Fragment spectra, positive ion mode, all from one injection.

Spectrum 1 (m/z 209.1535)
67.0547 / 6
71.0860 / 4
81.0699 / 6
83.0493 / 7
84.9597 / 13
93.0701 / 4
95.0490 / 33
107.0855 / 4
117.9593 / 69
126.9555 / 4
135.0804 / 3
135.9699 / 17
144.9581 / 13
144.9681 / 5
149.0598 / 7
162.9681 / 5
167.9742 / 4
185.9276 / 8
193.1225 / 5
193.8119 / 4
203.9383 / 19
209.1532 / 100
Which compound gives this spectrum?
The ion is C13H21O2+. A better scan would help confirm this. Observed at 307 s.

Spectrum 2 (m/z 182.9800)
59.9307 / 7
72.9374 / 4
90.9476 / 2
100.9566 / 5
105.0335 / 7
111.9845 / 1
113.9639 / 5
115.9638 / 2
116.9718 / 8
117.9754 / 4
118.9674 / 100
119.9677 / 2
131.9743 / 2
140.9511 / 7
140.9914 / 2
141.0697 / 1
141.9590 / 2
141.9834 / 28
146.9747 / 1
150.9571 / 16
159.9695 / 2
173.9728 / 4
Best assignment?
Reads as inorganic or metal-containing ion. Confidence 0.80. Observed at 320 s.

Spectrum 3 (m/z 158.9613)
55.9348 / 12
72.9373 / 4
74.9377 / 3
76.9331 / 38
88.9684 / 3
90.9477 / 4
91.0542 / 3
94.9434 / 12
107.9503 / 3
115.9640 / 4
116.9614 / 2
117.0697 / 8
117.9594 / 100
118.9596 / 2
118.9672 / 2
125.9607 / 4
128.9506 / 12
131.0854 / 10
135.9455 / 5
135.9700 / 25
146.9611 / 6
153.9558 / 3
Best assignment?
Reads as inorganic or metal-containing ion. Confidence 0.80. Observed at 319 s.

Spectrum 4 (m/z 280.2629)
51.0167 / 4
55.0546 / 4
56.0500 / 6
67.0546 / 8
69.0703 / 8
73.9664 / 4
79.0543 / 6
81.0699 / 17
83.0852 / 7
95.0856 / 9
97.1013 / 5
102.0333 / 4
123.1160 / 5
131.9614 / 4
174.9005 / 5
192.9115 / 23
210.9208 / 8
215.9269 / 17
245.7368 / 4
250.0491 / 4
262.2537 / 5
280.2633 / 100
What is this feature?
The ion is C18H34NO+. Observed at 327 s.

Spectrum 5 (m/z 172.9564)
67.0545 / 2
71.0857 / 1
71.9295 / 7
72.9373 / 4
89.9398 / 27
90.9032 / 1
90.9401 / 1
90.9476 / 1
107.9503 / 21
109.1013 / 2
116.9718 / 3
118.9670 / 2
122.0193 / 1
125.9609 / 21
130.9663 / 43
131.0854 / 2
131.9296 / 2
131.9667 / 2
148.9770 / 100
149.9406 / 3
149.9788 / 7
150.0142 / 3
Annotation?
Reads as inorganic or metal-containing ion. Confidence 0.80. Observed at 320 s.

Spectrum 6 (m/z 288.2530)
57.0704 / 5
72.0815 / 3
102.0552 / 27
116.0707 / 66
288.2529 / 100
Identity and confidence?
[M+H]+ of C16H33NO3; a weak lead is 2-(dodecylamino)-3-hydroxybutanoic acid, CCCCCCCCCCCCNC(C(=O)O)C(C)O or something close to it. Class: Carboxylic acids and derivatives. Confidence 0.57. Observed at 307 s.
Possible structures for C16H33NO3 [M+H]+ (probability): 2-(dodecylamino)-3-hydroxybutanoic acid, CCCCCCCCCCCCNC(C(=O)O)C(C)O: 0.57; not listed: 0.43
Fragment ions: 57.0704 C4H9+; 72.0815 C4H10N+; 102.0552 C4H8NO2+ loss of C12H26O; 116.0707 C5H10NO2+ loss of C11H24O; 288.2529 C16H34NO3+ (precursor)

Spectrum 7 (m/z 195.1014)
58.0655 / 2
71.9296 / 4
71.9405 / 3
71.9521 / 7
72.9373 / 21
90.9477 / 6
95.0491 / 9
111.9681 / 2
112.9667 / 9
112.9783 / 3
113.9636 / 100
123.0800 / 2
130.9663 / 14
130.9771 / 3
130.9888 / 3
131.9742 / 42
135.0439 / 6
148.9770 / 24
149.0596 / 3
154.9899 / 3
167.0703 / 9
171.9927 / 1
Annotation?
Ion C11H15O3+, likely [M+H]+ of C11H14O3; structure open. Much of the strong signal is not assigned to this ion. Observed at 331 s.

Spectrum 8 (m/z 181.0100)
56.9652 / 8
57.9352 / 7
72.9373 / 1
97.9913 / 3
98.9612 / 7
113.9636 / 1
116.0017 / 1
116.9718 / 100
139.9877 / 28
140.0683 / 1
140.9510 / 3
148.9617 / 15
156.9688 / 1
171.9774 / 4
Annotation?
Reads as inorganic or metal-containing ion. Confidence 0.80. Observed at 326 s.

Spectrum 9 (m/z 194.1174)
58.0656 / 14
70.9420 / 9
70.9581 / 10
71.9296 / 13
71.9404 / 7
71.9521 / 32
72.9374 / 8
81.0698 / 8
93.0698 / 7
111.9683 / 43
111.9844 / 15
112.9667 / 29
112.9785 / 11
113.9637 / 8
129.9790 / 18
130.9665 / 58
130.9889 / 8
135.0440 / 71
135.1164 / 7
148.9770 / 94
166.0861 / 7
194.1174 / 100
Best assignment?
The ion is C11H16NO2+. Much of the strong signal is not assigned to this ion. Observed at 315 s.

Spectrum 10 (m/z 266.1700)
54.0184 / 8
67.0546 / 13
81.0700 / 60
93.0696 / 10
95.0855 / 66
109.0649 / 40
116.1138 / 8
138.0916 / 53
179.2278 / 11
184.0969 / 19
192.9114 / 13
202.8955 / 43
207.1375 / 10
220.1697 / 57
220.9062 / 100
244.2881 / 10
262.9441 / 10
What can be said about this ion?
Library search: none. No formula scored well. Low-mass fragments fit 95.0855 C7H11+, 93.0696 C7H9+, 81.0700 C6H9+, 67.0546 C5H7+. Observed at 313 s.

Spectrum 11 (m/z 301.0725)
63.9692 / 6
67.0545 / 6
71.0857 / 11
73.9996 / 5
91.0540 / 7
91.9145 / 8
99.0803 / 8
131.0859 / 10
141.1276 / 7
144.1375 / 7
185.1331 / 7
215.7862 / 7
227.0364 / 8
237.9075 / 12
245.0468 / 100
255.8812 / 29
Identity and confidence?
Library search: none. No formula scored well. Low-mass fragments fit 131.0859 C10H11+, 99.0803 C6H11O+, 91.0540 C7H7+, 71.0857 C5H11+, 67.0545 C5H7+. Observed at 317 s.

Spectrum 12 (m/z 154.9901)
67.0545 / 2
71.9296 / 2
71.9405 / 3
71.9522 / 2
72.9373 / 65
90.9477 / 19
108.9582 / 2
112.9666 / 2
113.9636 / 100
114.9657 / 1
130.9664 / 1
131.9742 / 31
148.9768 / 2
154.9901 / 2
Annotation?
Reads as inorganic or metal-containing ion. Confidence 0.80. Observed at 320 s.

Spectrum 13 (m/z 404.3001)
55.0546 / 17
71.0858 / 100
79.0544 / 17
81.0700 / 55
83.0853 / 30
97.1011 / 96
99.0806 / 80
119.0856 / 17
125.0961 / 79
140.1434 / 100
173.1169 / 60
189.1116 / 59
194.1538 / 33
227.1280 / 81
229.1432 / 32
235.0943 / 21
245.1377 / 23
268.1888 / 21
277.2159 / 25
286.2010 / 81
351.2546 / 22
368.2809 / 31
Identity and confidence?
Best ion formula, uncertain: C21H42NO6+. Confidence 0.75. Observed at 312 s.
Fragment ions: 55.0546 C4H7+; 71.0858 C5H11+; 79.0544 C6H7+; 81.0700 C6H9+; 83.0853 C6H11+; 97.1011 C7H13+; 99.0806 C6H11O+; 119.0856 C9H11+; 125.0961 C8H13O+; 140.1434 C9H18N+; 173.1169 C9H17O3+; 189.1116 C9H17O4+; 194.1538 C12H20NO+; 229.1432 C12H21O4+ loss of C9H21NO2; 245.1377 C12H21O5+ loss of C9H21NO; 277.2159 C18H29O2+ loss of C3H13NO4; 286.2010 C15H28NO4+ loss of C6H14O2

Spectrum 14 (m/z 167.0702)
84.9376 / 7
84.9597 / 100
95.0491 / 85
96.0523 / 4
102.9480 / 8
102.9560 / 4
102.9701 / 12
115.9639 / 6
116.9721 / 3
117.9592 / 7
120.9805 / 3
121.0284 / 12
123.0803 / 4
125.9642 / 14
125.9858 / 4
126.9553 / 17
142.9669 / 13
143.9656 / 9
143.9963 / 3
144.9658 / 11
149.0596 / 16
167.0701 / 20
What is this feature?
The ion is C9H11O3+. Much of the strong signal is not assigned to this ion. Observed at 332 s.

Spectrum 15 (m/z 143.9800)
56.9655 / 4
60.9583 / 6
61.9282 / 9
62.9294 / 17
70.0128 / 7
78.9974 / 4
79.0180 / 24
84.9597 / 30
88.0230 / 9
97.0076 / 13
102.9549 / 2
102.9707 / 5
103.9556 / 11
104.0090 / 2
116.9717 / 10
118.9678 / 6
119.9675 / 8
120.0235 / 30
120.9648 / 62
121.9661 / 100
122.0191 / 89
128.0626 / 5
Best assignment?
Reads as inorganic or metal-containing ion. Confidence 0.80. Observed at 326 s.

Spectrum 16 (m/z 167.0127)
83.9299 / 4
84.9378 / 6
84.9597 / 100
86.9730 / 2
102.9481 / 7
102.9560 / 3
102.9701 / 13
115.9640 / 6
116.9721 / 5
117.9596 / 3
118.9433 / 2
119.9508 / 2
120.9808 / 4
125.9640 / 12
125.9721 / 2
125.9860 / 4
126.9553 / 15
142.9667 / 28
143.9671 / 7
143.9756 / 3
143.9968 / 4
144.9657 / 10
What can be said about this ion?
Reads as inorganic or metal-containing ion. Confidence 0.80. Observed at 321 s.

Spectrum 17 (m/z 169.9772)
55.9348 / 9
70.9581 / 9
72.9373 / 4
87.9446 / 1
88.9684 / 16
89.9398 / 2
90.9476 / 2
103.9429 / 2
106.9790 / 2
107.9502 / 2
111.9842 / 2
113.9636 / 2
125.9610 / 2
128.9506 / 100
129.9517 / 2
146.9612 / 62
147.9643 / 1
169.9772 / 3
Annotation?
Reads as inorganic or metal-containing ion. Confidence 0.80. Observed at 329 s.

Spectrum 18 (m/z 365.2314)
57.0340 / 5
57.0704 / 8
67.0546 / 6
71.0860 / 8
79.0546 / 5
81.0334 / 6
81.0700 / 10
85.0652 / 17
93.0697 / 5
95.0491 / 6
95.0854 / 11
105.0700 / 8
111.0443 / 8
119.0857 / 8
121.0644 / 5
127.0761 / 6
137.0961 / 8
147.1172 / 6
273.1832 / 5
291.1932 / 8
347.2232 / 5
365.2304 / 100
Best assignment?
Best ion formula, uncertain: C21H33O5+. Confidence 0.72. Observed at 314 s.
Fragment ions: 57.0340 C3H5O+; 57.0704 C4H9+; 67.0546 C5H7+; 71.0860 C5H11+; 79.0546 C6H7+; 81.0334 C5H5O+; 81.0700 C6H9+; 85.0652 C5H9O+; 93.0697 C7H9+; 95.0491 C6H7O+; 95.0854 C7H11+; 105.0700 C8H9+; 111.0443 C6H7O2+; 119.0857 C9H11+; 121.0644 C8H9O+; 127.0761 C7H11O2+; 137.0961 C9H13O+; 147.1172 C11H15+; 365.2304 C21H33O5+ (precursor)

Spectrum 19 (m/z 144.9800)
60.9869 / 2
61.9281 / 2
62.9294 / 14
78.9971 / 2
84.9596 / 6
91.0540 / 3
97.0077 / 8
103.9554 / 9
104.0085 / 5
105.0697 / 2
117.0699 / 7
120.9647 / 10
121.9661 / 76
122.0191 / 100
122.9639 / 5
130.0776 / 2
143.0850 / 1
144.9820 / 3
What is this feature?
Reads as inorganic or metal-containing ion. Confidence 0.80. Observed at 314 s.

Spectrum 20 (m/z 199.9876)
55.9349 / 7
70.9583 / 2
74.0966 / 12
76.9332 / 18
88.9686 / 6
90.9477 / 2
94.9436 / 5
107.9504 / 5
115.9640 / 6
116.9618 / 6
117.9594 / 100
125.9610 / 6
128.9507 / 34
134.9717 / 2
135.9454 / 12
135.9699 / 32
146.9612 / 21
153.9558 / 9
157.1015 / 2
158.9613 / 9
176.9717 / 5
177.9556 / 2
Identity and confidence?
Reads as inorganic or metal-containing ion. Confidence 0.80. Observed at 318 s.

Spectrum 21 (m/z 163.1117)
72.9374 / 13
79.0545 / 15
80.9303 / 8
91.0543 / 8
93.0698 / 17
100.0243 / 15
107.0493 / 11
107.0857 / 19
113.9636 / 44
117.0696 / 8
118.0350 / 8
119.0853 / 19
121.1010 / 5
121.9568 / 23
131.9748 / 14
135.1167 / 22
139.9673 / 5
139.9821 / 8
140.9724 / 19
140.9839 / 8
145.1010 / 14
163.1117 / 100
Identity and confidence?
The ion is C11H15O+. Observed at 309 s.

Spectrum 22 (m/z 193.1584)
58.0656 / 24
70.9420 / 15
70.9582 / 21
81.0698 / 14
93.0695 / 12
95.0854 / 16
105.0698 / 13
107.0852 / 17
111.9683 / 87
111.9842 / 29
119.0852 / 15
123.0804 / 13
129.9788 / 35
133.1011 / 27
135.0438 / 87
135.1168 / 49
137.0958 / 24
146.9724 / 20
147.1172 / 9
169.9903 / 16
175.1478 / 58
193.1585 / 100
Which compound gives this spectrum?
Ion C13H21O+, likely [M+H]+ of C13H20O; structure open. Observed at 312 s.

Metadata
Organism: Mus musculus
Mass spectrometer: Q Exactive
Preparation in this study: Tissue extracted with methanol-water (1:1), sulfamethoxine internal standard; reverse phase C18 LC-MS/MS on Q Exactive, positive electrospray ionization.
Extract: methanol-water (1:1)
Method: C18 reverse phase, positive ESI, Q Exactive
Sex: female
Dataset: ABX 3D Mouse Plates 17-21
